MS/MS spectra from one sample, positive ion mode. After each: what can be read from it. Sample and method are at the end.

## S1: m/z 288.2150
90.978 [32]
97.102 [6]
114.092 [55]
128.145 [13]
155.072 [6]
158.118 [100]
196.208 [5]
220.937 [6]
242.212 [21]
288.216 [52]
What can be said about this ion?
Losses from the precursor: CH2O2 to 242.212. Fragments with one fitting formula: 128.145 C8H18N+, 97.102 C7H13+. Formula: undetermined. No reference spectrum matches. tR 7.4 min.

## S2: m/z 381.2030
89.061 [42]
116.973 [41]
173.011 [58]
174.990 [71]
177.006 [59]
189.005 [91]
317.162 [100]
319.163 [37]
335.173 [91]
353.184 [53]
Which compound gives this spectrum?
Fragments with one fitting formula: 89.061 C4H9O2+. Formula: undetermined. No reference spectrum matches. tR 7.9 min.

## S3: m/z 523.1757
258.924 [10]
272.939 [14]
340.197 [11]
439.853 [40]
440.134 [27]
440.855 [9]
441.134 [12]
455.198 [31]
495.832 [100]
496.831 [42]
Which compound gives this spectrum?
Formula: undetermined. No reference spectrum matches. tR 9.0 min.

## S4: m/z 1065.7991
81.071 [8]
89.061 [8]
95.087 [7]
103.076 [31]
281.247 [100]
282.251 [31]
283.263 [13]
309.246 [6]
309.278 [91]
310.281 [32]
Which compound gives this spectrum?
Fragments with one fitting formula: 95.087 C7H11+, 89.061 C4H9O2+, 81.071 C6H9+. Formula: undetermined. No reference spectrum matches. tR 9.1 min.

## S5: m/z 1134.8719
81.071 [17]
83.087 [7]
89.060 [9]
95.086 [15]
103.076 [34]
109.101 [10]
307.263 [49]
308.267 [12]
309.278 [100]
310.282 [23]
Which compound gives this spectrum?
Fragments with one fitting formula: 89.060 C4H9O2+, 83.087 C6H11+, 81.071 C6H9+. Formula: undetermined. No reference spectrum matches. tR 9.5 min.

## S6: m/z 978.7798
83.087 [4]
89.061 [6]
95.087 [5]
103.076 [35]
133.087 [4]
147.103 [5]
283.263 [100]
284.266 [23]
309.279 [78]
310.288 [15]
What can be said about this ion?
Fragments with one fitting formula: 95.087 C7H11+, 89.061 C4H9O2+. Formula: undetermined. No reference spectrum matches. tR 10.6 min.

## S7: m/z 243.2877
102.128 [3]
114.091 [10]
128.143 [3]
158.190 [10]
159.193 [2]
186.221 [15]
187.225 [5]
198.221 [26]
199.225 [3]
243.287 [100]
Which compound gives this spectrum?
Best ion formula, uncertain: C16H36N+. What was isolated is the M+1 isotope of that ion. Estimated probability 0.79. tR 10.8 min.

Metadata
MS platform: Q Exactive
Preparation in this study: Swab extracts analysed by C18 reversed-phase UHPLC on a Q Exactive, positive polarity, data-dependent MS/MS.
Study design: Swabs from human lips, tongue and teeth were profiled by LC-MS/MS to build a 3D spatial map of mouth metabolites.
Method: C18 RP-UHPLC, Q Exactive, positive mode
Run type: standard
Project: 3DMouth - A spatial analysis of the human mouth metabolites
